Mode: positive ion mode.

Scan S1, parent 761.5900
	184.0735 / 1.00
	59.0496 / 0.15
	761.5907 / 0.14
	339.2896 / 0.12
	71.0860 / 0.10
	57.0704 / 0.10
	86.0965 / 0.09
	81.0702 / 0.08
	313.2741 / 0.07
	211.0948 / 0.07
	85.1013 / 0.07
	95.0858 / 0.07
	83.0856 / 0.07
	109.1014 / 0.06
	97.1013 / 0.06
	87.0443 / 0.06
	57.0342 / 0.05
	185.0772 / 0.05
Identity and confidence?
Fragments with one fitting formula: 71.0860 C5H11+, 59.0496 C3H7O+, 57.0704 C4H9+. Elutes at 7.2 min.

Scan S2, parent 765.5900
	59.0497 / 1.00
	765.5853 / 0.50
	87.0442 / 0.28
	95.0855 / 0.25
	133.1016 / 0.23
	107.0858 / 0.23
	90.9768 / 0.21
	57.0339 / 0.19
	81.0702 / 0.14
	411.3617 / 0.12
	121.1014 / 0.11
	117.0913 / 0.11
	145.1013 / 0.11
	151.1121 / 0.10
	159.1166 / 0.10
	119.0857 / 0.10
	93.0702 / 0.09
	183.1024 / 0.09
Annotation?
Fragments with one fitting formula: 95.0855 C7H11+, 87.0442 C4H7O2+, 59.0497 C3H7O+. Elutes at 7.1 min.

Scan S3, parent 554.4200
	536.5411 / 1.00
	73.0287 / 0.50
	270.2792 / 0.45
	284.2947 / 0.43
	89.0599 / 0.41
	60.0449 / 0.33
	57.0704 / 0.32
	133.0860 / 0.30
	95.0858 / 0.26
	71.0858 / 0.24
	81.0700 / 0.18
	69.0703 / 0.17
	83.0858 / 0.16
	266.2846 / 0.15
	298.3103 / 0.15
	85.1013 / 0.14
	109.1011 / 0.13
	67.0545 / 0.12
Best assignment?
Fragments with one fitting formula: 89.0599 C4H9O2+, 73.0287 C3H5O2+, 60.0449 C2H6NO+. Often a marker: 89.0599 (polyethylene glycol unit); isomers are possible. Elutes at 7.0 min.

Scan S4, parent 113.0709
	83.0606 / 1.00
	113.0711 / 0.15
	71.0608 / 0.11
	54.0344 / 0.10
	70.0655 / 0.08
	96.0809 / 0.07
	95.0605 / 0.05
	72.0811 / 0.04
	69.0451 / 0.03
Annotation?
Precursor loses CH2O to 83.0606, C2H2O to 71.0608. C5H9N2O+; most likely C5H8N2O as [M+H]+. No structure assigned. Elutes at 7.0 min.

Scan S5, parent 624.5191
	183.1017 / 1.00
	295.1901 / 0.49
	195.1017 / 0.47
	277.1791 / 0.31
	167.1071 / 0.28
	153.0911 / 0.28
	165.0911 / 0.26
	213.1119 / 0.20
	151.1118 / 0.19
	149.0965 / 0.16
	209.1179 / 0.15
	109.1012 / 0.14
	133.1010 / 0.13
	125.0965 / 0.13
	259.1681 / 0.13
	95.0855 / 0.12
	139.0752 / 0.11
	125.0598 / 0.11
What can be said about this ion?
Best ion formula, uncertain: C37H70NO6+. Elutes at 7.1 min.

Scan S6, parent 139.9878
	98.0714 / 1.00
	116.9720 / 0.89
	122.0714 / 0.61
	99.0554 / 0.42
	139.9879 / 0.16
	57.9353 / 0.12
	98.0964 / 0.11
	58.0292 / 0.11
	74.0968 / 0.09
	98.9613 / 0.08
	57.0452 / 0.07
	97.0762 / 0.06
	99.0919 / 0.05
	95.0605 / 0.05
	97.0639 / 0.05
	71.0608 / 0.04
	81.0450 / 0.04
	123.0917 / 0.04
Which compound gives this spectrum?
Reads as inorganic or metal-containing ion. A better scan would help confirm this. Elutes at 7.1 min.

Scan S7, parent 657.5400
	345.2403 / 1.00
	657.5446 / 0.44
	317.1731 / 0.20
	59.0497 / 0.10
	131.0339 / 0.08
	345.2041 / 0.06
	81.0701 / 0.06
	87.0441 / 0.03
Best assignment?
Fragments with one fitting formula: 81.0701 C6H9+, 59.0497 C3H7O+. Tentative formulas, best first: C37H73N2O7+ 0.25. Elutes at 7.1 min.

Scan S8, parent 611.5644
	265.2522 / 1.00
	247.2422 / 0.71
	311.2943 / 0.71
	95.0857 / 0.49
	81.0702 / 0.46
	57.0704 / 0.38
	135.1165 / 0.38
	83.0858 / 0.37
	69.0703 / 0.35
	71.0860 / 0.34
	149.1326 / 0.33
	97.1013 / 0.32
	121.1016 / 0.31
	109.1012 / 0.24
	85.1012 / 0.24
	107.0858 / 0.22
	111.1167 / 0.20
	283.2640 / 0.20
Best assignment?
Fragments with one fitting formula: 95.0857 C7H11+, 81.0702 C6H9+, 57.0704 C4H9+. Elutes at 7.0 min.

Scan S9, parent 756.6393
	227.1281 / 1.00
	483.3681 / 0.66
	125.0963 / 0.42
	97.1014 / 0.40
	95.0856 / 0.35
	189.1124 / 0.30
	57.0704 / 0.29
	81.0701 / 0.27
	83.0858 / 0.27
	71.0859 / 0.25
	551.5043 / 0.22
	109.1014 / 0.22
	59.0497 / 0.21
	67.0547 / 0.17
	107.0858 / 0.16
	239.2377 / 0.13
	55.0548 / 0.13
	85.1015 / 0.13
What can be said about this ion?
Best ion formula, uncertain: C44H86NO8+. Elutes at 7.1 min.

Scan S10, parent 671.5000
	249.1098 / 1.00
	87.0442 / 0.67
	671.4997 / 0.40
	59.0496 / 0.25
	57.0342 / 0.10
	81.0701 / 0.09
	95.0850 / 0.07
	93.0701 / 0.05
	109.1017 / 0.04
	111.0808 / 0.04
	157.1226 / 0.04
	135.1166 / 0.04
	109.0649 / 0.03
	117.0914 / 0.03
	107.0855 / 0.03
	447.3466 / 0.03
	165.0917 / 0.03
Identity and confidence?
Fragments with one fitting formula: 87.0442 C4H7O2+, 59.0496 C3H7O+, 57.0342 C3H5O+. Tentative formulas, best first: C40H67N2O6+ 0.14. Elutes at 7.0 min.

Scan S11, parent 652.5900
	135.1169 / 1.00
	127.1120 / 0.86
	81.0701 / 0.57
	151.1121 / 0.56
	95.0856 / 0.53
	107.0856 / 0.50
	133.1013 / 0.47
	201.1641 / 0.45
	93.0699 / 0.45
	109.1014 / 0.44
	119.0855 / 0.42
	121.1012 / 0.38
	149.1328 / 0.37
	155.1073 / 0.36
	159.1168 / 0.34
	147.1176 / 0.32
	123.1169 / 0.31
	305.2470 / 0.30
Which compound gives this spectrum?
Fragments with one fitting formula: 135.1169 C10H15+, 95.0856 C7H11+, 81.0701 C6H9+. Tentative formulas, best first: C40H78NO5+ 0.52. The first would be C40H74O5 as [M+NH4]+. Elutes at 7.0 min.

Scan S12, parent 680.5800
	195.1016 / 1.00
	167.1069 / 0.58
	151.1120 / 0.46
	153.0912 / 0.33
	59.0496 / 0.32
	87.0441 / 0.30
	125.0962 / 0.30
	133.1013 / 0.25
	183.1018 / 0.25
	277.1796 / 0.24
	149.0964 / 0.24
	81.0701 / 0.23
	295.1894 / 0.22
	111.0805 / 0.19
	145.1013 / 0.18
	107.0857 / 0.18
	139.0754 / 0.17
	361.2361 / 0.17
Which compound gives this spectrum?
Fragments with one fitting formula: 87.0441 C4H7O2+, 81.0701 C6H9+, 59.0496 C3H7O+. Tentative formulas, best first: C41H78NO6+ 0.52. The first would be C41H74O6 as [M+NH4]+. Elutes at 7.1 min.

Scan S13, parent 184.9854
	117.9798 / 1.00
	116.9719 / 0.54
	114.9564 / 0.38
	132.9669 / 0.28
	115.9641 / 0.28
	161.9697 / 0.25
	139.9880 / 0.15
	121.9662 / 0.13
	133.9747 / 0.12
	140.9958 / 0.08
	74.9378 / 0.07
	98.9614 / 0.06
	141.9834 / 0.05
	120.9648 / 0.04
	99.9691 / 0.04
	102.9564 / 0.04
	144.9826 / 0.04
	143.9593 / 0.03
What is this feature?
Reads as inorganic or metal-containing ion. Elutes at 7.1 min.

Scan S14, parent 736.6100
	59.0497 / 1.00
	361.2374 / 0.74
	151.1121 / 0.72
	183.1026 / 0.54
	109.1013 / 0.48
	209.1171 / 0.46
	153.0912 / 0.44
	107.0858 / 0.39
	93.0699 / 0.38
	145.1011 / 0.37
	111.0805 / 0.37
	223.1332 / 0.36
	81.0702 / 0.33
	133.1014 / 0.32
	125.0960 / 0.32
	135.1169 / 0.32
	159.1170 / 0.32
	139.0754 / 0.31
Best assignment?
Fragments with one fitting formula: 109.1013 C8H13+, 107.0858 C8H11+, 59.0497 C3H7O+. Tentative formulas, best first: C44H82NO7+ 0.54. The first would be C44H81NO7 as [M+H]+. Elutes at 7.0 min.

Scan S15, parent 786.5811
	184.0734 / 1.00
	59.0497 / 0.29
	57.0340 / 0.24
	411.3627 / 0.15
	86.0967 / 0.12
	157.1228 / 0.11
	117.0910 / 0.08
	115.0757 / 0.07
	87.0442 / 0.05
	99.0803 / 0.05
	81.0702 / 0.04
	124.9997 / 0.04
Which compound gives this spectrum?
Fragments with one fitting formula: 86.0967 C5H12N+, 59.0497 C3H7O+, 57.0340 C3H5O+. Elutes at 7.1 min.

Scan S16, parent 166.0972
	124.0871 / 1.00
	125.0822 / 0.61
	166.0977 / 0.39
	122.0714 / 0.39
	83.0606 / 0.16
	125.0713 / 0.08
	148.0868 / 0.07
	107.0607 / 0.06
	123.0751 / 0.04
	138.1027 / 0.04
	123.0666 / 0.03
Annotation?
Precursor loses C2H2O to 124.0871. C8H12N3O+; most likely C8H11N3O as [M+H]+. No structure assigned. Elutes at 7.1 min.
Ranked candidates for C8H11N3O [M+H]+: N-[(2-methylpyrimidin-4-yl)methyl]acetamide, CC(=O)NCc1ccnc(C)n1 (0.05) | CC(=O)Cc1cnc(C)nc1N (in silico) (0.05) | Cc1ncc(CCC=O)c(N)n1 (in silico) (0.03) | none of these (0.87)

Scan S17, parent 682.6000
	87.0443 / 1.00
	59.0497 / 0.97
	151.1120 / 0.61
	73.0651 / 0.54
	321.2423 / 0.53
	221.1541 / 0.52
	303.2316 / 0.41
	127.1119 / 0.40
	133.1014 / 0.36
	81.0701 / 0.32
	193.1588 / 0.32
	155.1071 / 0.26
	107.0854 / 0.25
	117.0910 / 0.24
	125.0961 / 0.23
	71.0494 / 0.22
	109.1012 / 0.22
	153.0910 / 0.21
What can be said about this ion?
Fragments with one fitting formula: 87.0443 C4H7O2+, 73.0651 C4H9O+, 59.0497 C3H7O+. Tentative formulas, best first: C41H80NO6+ 0.54. The first would be C41H76O6 as [M+NH4]+. Elutes at 7.0 min.

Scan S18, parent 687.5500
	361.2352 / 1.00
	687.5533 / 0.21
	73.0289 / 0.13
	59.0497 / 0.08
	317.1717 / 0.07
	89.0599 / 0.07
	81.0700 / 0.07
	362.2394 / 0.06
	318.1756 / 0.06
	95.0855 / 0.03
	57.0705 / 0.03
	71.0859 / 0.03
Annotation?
Fragments with one fitting formula: 89.0599 C4H9O2+, 73.0289 C3H5O2+, 59.0497 C3H7O+. Tentative formulas, best first: C38H75N2O8+ 0.22. Elutes at 7.0 min.

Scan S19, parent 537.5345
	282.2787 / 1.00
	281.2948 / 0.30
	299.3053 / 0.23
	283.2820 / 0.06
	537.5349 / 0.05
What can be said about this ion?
[M+H]+ of C34H68N2O2; a weak lead is N-[2-(hexadecanoylamino)ethyl]hexadecanamide, CCCCCCCCCCCCCCCC(=O)NCCNC(=O)CCCCCCCCCCCCCCC or something close to it. Class: Fatty Acyls. Elutes at 7.1 min.
Ranked candidates for C34H68N2O2 [M+H]+: N-[2-(hexadecanoylamino)ethyl]hexadecanamide, CCCCCCCCCCCCCCCC(=O)NCCNC(=O)CCCCCCCCCCCCCCC (0.68) | none of these (0.32)

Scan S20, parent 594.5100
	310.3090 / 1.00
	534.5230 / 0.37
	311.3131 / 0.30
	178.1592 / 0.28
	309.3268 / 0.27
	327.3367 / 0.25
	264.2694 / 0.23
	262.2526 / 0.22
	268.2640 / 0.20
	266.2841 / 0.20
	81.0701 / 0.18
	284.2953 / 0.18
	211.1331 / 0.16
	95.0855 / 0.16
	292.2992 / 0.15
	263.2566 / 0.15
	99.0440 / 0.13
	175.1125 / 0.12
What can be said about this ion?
Best ion formula, uncertain: C36H68NO5+. A better scan would help confirm this. Elutes at 7.2 min.

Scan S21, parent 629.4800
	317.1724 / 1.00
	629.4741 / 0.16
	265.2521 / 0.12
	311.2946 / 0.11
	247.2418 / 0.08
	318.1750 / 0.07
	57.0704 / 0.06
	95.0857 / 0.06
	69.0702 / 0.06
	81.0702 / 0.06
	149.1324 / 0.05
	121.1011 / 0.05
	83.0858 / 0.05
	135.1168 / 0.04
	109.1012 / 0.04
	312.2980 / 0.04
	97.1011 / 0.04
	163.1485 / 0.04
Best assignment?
Fragments with one fitting formula: 95.0857 C7H11+, 69.0702 C5H9+, 57.0704 C4H9+. Elutes at 7.1 min.

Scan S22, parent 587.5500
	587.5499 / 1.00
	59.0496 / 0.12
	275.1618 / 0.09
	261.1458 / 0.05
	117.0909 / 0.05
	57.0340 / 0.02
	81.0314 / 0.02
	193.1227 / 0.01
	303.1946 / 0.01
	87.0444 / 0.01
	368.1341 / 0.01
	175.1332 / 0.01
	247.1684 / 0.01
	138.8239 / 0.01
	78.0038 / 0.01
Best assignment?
Best ion formula, uncertain: C36H72N2NaO2+. Another ion of the same compound would help confirm this. Elutes at 7.2 min.

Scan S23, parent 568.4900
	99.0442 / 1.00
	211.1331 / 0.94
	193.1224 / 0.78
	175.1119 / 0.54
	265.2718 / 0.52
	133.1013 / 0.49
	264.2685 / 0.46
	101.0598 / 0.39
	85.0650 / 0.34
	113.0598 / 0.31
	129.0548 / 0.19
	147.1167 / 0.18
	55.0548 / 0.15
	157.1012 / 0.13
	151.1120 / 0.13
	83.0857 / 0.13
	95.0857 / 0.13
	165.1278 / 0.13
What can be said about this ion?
Best ion formula, uncertain: C34H66NO5+. A better scan would help confirm this. Elutes at 7.2 min.
Ranked candidates for C34H65NO5 [M+H]+: CC(C)CCCCCCCCCCCC(=O)OC(CCCCCCCCCCCC(C)C)CC(=O)NCC(=O)O (0.30) | none of these (0.70)

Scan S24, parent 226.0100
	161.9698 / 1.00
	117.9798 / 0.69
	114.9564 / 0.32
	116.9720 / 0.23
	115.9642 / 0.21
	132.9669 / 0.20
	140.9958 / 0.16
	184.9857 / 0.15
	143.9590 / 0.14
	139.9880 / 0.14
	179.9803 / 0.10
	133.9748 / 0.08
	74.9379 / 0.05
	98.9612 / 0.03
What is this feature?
Reads as inorganic or metal-containing ion. Elutes at 7.0 min.

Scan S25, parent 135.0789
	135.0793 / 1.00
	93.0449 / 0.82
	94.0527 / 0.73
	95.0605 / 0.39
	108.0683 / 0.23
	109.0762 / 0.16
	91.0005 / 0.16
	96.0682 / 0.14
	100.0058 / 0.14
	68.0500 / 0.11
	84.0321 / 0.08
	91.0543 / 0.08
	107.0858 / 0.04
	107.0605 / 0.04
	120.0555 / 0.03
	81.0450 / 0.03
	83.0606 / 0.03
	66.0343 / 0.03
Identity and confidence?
Precursor loses HCN to 108.0683. Fragments with one fitting formula: 95.0605 C5H7N2+, 93.0449 C5H5N2+, 68.0500 C4H6N+. Elutes at 7.1 min.

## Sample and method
Sample origin: Homo sapiens
Acquired on: Q Exactive
Clinical group: healthy
Method: C18 positive ESI, Q Exactive
Extract: ethanol-water (9:1)
Material: anal region
Dataset: Amerindians UrbanizationGradient
Keywords: feces, urine, skin, urban
Accession: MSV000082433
